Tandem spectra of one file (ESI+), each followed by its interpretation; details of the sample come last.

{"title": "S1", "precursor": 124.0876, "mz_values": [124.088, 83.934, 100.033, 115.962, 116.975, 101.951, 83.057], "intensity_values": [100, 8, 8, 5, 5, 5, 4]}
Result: Best ion formula, uncertain: C6H10N3+. This scan alone may not settle the call. Eluted at 598 s.

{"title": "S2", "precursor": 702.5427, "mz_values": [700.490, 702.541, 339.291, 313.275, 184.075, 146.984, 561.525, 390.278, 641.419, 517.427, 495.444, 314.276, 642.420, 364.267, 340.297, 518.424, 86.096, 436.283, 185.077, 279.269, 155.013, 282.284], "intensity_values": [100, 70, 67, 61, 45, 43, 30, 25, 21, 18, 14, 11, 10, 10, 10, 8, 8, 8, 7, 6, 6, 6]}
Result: The ion is C39H77NO7P+. Likely class: Glycerophospholipids. Estimated probability 0.96. Eluted at 602 s.
Peak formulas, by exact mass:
  m/z 702.541 C39H77NO7P+ (precursor)
  m/z 561.525 C37H69O3+
  m/z 495.444 C31H59O4+
  m/z 436.283 C21H43NO6P+
  m/z 390.278 C20H41NO4P+
  m/z 339.291 C21H39O3+
  m/z 313.275 C19H37O3+
  m/z 279.269 C19H35O+
  m/z 184.075 C5H15NO4P+
  m/z 146.984 C4H4O4P+
  m/z 86.096 C5H12N+

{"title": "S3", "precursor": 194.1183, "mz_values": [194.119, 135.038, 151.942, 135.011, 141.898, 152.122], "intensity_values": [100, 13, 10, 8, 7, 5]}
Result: Best ion formula, uncertain: C11H16NO2+. Eluted at 607 s.

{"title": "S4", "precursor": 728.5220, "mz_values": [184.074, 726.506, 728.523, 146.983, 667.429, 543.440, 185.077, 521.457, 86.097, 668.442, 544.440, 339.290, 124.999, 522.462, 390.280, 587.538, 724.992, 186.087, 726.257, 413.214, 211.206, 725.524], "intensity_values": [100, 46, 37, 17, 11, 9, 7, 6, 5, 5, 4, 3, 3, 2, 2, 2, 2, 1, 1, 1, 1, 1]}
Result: Ion C40H75NO8P+, likely [M+H]+ of C40H74NO8P; structure open. Likely class: Glycerophospholipids. Estimated probability 0.84. Eluted at 619 s.
Peak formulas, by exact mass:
  m/z 728.523 C40H75NO8P+ (precursor)
  m/z 543.440 C35H59O4+
  m/z 521.457 C33H61O4+
  m/z 184.074 C5H15NO4P+
  m/z 86.097 C5H12N+

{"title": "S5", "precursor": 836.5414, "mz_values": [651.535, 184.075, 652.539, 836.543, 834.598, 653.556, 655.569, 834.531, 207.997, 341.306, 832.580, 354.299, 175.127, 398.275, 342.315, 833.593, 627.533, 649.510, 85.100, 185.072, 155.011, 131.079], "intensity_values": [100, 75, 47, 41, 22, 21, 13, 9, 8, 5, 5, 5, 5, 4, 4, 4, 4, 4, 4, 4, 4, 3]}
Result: The ion is C46H79NO10P+. Eluted at 620 s.

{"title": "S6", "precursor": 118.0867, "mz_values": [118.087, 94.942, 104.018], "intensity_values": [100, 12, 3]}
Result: Best ion formula, uncertain: C5H12NO2+. Eluted at 627 s.

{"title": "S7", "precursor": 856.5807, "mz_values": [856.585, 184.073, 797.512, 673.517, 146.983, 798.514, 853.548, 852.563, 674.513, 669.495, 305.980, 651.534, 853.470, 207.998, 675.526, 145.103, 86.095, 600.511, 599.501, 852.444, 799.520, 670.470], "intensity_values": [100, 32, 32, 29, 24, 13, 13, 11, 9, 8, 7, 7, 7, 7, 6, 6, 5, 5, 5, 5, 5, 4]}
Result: Best ion formula, uncertain: C48H84NNaO8P+. Estimated probability 0.56. Eluted at 632 s.
Peak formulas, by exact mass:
  m/z 856.585 C48H84NNaO8P+ (precursor)
  m/z 797.512 C45H75NaO8P+ loss of C3H9N
  m/z 207.998 C3H8NNaO6P+
  m/z 146.983 C2H5NaO4P+
  m/z 145.103 C11H13+

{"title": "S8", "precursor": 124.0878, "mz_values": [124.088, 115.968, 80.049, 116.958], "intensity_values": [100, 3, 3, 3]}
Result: The ion is C6H10N3+. This scan alone may not settle the call. Eluted at 638 s.

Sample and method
Organism: Mus musculus
MS platform: maXis
Study design: Metabolomics of a mouse model of autism induced by maternal immune stimulation (poly I:C) in pregnant mice, with offspring or dams carrying or not Streptococcus colonization. Many tissues and biofluids (feces, brain, liver, placenta, intestine, serum, urine) were sampled.
Preparation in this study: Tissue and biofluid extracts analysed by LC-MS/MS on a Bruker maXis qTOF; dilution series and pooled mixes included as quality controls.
Treatment: poly I:C, no Streptococcus
Material: fetal brain
Dataset: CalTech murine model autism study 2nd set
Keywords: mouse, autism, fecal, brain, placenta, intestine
